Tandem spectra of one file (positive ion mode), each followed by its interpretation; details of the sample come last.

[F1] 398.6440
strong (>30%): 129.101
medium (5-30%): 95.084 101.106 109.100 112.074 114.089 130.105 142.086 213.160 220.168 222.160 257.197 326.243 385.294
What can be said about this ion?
Fragments with one fitting formula: 101.106 C5H13N2+. Formula: undetermined. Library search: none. It comes off at 422 s.

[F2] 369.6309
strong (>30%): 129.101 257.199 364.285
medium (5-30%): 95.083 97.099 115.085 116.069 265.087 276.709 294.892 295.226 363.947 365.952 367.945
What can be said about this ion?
Fragments with one fitting formula: 116.069 C5H10NO2+, 115.085 C5H11N2O+, 97.099 C7H13+. Formula: undetermined. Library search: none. It comes off at 407 s.

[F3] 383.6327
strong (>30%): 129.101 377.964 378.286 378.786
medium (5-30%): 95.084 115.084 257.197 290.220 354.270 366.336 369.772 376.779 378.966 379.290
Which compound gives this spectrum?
Fragments with one fitting formula: 115.084 C5H11N2O+. Formula: undetermined. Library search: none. It comes off at 414 s.

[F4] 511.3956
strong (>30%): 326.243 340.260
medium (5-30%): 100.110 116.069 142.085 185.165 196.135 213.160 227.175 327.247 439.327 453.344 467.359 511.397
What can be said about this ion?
Fragments with one fitting formula: 116.069 C5H10NO2+, 100.110 C6H14N+. Formula: undetermined. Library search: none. It comes off at 419 s.

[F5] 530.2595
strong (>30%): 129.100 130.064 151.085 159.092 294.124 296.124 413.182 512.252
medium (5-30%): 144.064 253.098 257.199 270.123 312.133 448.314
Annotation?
Formula candidates: C29H35F3N3O3+, score 0.16. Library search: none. It comes off at 432 s.

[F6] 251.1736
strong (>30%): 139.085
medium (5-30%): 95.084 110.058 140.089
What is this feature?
Ion formula probably C14H23N2O2+. Confidence 0.58. It comes off at 397 s.
Assigned peaks: 95.084 C7H11+; 110.058 C6H8NO+; 139.085 C7H11N2O+
Possible structures for C14H22N2O2 [M+H]+ (probability): Pyrrolizixenamide D, CC(C)CCCC(=O)NC1=CC(=O)C2CCCN12, p=24%; Pyrrolizixenamide B, CCCCCCC(=O)NC1=CC(=O)C2CCCN12, p=15%; CCC(C)CCC(=O)NC1=CC(=O)C2CCCN12 (in silico), p=3%; other, p=58%

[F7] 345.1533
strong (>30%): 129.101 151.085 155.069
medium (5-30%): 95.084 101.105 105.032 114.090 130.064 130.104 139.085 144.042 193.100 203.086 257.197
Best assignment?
Fragments with one fitting formula: 101.105 C5H13N2+. Formula candidates: C17H21N4O4+, score 0.19. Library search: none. It comes off at 437 s.

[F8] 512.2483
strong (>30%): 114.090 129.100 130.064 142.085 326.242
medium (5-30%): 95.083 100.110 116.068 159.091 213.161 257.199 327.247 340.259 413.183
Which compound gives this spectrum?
Fragments with one fitting formula: 116.068 C5H10NO2+, 100.110 C6H14N+. Formula: undetermined. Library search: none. It comes off at 435 s.

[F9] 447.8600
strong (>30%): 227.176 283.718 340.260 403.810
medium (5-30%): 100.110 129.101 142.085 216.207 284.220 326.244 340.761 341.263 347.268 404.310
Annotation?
Fragments with one fitting formula: 100.110 C6H14N+. Formula: undetermined. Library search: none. It comes off at 403 s.

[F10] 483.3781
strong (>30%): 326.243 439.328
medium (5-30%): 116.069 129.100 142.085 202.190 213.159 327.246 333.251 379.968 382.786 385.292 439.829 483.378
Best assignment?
Fragments with one fitting formula: 116.069 C5H10NO2+. Formula candidates: C27H51N2O5+, score 0.15. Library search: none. It comes off at 395 s.

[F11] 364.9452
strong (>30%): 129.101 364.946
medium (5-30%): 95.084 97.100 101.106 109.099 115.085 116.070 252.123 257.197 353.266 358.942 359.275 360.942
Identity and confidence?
Fragments with one fitting formula: 116.070 C5H10NO2+, 115.085 C5H11N2O+, 101.106 C5H13N2+, 97.100 C7H13+. Formula: undetermined. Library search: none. It comes off at 411 s.

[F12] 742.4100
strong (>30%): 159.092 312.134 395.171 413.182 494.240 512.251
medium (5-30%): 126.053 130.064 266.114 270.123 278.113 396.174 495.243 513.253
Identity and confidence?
Formula: undetermined. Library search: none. It comes off at 433 s.

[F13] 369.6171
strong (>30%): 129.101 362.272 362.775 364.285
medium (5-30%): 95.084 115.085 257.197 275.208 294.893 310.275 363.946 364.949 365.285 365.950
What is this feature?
Fragments with one fitting formula: 115.085 C5H11N2O+. Formula: undetermined. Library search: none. It comes off at 410 s.

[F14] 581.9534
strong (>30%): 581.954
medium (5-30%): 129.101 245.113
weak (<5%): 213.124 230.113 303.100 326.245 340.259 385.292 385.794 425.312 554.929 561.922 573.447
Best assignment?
Formula: undetermined. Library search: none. It comes off at 411 s.

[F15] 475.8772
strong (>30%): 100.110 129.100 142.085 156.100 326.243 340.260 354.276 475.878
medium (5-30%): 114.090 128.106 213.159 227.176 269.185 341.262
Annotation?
Fragments with one fitting formula: 100.110 C6H14N+. Formula: undetermined. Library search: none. It comes off at 423 s.

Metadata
Species: Xenorhabdus
MS platform: impact
Preparation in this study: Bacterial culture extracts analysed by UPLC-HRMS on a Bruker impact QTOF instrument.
Data set: Xenorhabdus Photorhabdus GoetheUni
MassIVE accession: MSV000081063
